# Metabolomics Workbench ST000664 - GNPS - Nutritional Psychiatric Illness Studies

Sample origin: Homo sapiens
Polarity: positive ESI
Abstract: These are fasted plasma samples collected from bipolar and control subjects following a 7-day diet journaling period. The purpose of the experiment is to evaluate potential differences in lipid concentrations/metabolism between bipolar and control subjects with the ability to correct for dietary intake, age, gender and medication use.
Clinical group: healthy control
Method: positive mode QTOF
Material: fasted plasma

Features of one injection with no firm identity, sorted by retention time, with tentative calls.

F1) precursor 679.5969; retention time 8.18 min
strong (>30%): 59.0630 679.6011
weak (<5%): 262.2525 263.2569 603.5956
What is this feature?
Best ion formula, uncertain: C41H79N2O5+. This ion alone may not settle the call.

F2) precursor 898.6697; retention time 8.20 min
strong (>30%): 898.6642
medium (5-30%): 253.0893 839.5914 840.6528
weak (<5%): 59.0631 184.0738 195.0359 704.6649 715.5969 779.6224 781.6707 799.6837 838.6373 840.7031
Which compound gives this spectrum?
Best ion formula, uncertain: C52H94NNaO7P+. A better scan would help confirm this. Confidence 0.70.
Peaks:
- 253.0893 C19H11N+•
- 839.5914 C49H85NaO7P+ (C3H9N lost)
- 898.6642 C52H94NNaO7P+ (precursor)

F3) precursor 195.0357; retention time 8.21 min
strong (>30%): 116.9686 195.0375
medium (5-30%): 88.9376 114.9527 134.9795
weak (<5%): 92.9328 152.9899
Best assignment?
Likely inorganic or metal-containing ion. Confidence 0.80.

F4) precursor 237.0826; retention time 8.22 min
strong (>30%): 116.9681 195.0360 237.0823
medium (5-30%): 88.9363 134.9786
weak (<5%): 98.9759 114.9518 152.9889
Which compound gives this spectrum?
Reads as calcium adduct ion (CaC8H21O3S+). Confidence 0.93.

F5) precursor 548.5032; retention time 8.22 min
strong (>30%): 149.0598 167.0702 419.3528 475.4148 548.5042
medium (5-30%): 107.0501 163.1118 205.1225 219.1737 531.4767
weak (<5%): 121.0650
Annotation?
Likely Irganox 1076, CCCCCCCCCCCCCCCCCCOC(=O)CCc1cc(C(C)(C)C)c(O)c(C(C)(C)C)c1 or a close isomer (C35H62O3, [M+NH4]+). Class: Fatty Acyls. Confidence 0.77.
Peaks:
- 107.0501 C7H7O+
- 149.0598 C9H9O2+
- 163.1118 C11H15O+
- 167.0702 C9H11O3+
- 205.1225 C13H17O2+
- 219.1737 C15H23O+
- 419.3528 C27H47O3+ (C8H19N lost)
- 475.4148 C31H55O3+ (C4H11N lost)
- 531.4767 C35H63O3+ (NH3 lost)
- 548.5042 C35H66NO3+ (precursor)
Chance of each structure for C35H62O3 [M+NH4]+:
- Irganox 1076, CCCCCCCCCCCCCCCCCCOC(=O)CCc1cc(C(C)(C)C)c(O)c(C(C)(C)C)c1 (0.77)
- octadecyl 3-(2,3-ditert-butyl-4-hydroxyphenyl)propanoate, CCCCCCCCCCCCCCCCCCOC(=O)CCc1ccc(O)c(C(C)(C)C)c1C(C)(C)C (0.03)
- none of these (0.20)

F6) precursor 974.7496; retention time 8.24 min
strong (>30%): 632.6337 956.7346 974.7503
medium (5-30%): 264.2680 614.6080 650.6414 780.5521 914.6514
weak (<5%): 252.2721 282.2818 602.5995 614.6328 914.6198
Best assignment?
Ion formula C54H104NO13+; adduct and structure open.

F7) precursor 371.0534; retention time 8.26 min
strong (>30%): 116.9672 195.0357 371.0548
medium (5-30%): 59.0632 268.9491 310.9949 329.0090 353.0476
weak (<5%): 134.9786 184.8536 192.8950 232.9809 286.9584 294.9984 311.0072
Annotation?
Likely metal adduct ion. Confidence 0.78.

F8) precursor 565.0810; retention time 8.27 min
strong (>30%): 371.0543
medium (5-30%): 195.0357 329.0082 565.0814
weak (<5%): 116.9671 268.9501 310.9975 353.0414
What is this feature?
Candidate ion formulas, none certain: C27H22N2O8PS+ 0.09.

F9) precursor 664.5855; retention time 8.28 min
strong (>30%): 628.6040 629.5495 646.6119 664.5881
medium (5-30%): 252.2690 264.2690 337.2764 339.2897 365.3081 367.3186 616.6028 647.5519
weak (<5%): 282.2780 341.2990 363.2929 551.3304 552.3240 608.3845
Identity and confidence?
Ion formula C41H78NO5+; adduct and structure open. Class: Glycerolipids. Confidence 1.00.
Peaks:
- 252.2690 C17H34N+
- 264.2690 C18H34N+
- 282.2780 C18H36NO+
- 337.2764 C21H37O3+
- 339.2897 C21H39O3+
- 365.3081 C23H41O3+
- 629.5495 C41H73O4+ (H2O + NH3 lost)
- 664.5881 C41H78NO5+ (precursor)

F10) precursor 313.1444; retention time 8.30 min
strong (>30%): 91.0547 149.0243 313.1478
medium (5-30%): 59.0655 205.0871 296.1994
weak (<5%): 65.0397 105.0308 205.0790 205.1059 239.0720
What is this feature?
Likely Benzyl butyl phthalate, CCCCOC(=O)c1ccccc1C(=O)OCc1ccccc1 or a close isomer (C19H20O4, [M+H]+). Confidence 0.81.
Peaks:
- 91.0547 C7H7+
- 149.0243 C8H5O3+ (C11H16O lost)
- 205.0871 C12H13O3+ (C7H8O lost)
- 313.1478 C19H21O4+ (precursor)
Chance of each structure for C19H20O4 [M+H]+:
- Benzyl butyl phthalate, CCCCOC(=O)c1ccccc1C(=O)OCc1ccccc1 (0.45)
- none of these (0.55)

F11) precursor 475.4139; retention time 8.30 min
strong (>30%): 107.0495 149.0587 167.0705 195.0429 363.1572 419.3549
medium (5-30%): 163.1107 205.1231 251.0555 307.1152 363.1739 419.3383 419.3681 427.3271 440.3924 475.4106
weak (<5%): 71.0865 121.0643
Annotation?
Ion formula C31H55O3+; adduct and structure open. A better scan would help confirm this.

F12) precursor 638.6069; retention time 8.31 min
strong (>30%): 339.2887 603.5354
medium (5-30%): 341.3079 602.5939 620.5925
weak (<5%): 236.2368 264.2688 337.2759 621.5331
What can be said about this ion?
Best ion formula, uncertain: C40H80NO4+. Much of the strong signal is not assigned to this ion.

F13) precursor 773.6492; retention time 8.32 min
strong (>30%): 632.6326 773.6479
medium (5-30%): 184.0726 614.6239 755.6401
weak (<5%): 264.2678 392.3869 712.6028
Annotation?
Losses from the precursor: H2O to 755.6401, C2H8NO4P to 632.6326.

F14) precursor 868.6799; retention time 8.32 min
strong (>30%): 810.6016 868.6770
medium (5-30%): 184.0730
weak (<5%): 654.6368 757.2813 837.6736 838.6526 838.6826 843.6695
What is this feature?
A weak lead: PC 40:0, C48H96NO8P, [M+Na]+. Confidence 0.58.
Peaks:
- 810.6016 C44H86NNaO8P+ (C4H10 lost)
- 868.6770 C48H96NNaO8P+ (precursor)

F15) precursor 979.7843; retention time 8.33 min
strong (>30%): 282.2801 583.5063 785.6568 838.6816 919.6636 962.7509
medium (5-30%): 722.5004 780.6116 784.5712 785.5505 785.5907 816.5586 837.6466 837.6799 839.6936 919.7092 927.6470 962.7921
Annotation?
Ion C57H108N2O8P+, likely [M+NH4]+ of C57H104NO8P; structure open. Class: Glycerophospholipids. Confidence 0.75.
Peaks:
- 282.2801 C18H36NO+
- 722.5004 C40H71N2O7P+•
- 785.5907 C44H84NO8P+•
- 837.6466 C48H90N2O7P+ (C9H18O lost)
- 837.6799 C50H94O7P+ (C7H14N2O lost)
- 838.6816 C50H95O7P+•
- 839.6936 C50H96O7P+ (C7H12N2O lost)
- 919.7092 C54H98NO8P+•
Chance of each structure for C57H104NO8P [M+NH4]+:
- CCC=CCC=CCC=CCC=CCC=CCCCCCCCCCCCCCCCCCCCC(=O)OCC(O)COP(=O)(O)OCCNC(=O)CCCCCCCCCCCCCCC (0.23)
- CCCCCC=CCC=CCC=CCC=CCC=CCCC(=O)OC(COCCCCCCCCCCCCCC)COP(=O)(O)OCCNC(=O)CCCCCCCCCCCCCCC (0.15)
- CCC=CCC=CCC=CCC=CCC=CCCCC(=O)OC(COCCCCCCCCCCCCCCCC)COP(=O)(O)OCCNC(=O)CCCCCCCCCCCCCCC (0.06)
- CCC=CCC=CCC=CCC=CCCCCC(=O)OC(COCCCCCCCCCCC=CCCCCCC)COP(=O)(O)OCCNC(=O)CCCCCCCCCCCCCCC (0.04)
- none of these (0.52)

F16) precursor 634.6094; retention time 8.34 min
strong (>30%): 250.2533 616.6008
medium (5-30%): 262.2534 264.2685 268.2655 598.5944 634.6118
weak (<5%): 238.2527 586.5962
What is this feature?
Ion C41H80NO3+, likely [M+H]+ of C41H79NO3; structure open. Confidence 0.99.
Peaks:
- 250.2533 C17H32N+
- 262.2534 C18H32N+
- 264.2685 C18H34N+
- 268.2655 C17H34NO+
- 598.5944 C41H76NO+ (2 H2O lost)
- 616.6008 C41H78NO2+ (H2O lost)
- 634.6118 C41H80NO3+ (precursor)

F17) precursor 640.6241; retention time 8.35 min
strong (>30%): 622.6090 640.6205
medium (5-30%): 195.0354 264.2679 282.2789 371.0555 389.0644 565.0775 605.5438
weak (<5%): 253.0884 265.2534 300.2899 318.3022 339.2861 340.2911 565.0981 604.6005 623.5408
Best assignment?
Best ion formula, uncertain: C40H82NO4+. A better scan would help confirm this.

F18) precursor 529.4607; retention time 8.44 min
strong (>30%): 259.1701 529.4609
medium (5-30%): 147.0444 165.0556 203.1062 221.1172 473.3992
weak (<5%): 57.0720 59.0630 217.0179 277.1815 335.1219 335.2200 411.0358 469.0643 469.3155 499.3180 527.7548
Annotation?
Tentatively CCCCCCCCCCCCCCCCCCOC(=O)C=Cc1cc(C(C)(C)C)c(O)c(C(C)(C)C)c1 or a related isomer (C35H60O3, [M+H]+). Confidence 0.66.
Peaks:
- 147.0444 C9H7O2+
- 165.0556 C9H9O3+
- 203.1062 C13H15O2+
- 221.1172 C13H17O3+
- 259.1701 C17H23O2+
- 277.1815 C17H25O3+
- 473.3992 C31H53O3+ (C4H8 lost)
- 529.4609 C35H61O3+ (precursor)
Chance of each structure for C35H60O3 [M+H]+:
- CCCCCCCCCCCCCCCCCCOC(=O)C=Cc1cc(C(C)(C)C)c(O)c(C(C)(C)C)c1 (0.66)
- none of these (0.34)

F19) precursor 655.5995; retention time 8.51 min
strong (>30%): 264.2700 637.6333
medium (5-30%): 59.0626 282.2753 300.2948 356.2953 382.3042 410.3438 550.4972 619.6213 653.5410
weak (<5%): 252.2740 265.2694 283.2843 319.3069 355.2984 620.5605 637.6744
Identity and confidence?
Ion formula C39H79N2O5+; adduct and structure open. This ion alone may not settle the call.

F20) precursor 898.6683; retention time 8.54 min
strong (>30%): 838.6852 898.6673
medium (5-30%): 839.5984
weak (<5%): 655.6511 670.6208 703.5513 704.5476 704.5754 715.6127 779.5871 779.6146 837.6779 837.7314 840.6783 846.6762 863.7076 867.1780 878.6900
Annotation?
Ion C52H94NNaO7P+, likely [M+Na]+ of C52H94NO7P; structure open. Confidence 0.80.
Peaks:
- 839.5984 C49H85NaO7P+ (C3H9N lost)
- 898.6673 C52H94NNaO7P+ (precursor)

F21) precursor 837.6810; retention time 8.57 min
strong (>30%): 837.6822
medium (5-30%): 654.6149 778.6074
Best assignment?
Probably SM 42:1;O2, C47H95N2O6P, as [M+Na]+. Confidence 0.83.
Peaks:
- 778.6074 C44H86NNaO6P+ (C3H9N lost)
- 837.6822 C47H95N2NaO6P+ (precursor)

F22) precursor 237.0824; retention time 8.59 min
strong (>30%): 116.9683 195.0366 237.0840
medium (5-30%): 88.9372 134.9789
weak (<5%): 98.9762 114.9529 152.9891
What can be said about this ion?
Reads as calcium adduct ion (CaC8H21O3S+). Confidence 0.93.

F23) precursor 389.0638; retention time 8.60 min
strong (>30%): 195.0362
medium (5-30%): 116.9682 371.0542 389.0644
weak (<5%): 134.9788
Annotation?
Possibly a dimer of the ion at 195.0362. Losses from the precursor: H2O to 371.0542.

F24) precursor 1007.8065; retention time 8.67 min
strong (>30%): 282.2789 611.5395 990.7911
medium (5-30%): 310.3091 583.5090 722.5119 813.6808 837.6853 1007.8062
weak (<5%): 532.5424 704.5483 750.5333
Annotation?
Best ion formula, uncertain: C59H112N2O8P+. A better scan would help confirm this. Confidence 0.67.
Peaks:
- 282.2789 C18H36NO+
- 310.3091 C20H40NO+
- 722.5119 C41H73NO7P+
- 813.6808 C48H94O7P+ (C11H18N2O lost)
- 837.6853 C49H94N2O6P+ (C10H18O2 lost)
- 990.7911 C59H109NO8P+ (NH3 lost)

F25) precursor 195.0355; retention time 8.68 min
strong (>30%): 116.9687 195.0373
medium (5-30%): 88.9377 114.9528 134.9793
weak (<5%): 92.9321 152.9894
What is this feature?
Likely inorganic or metal-containing ion. Confidence 0.80.
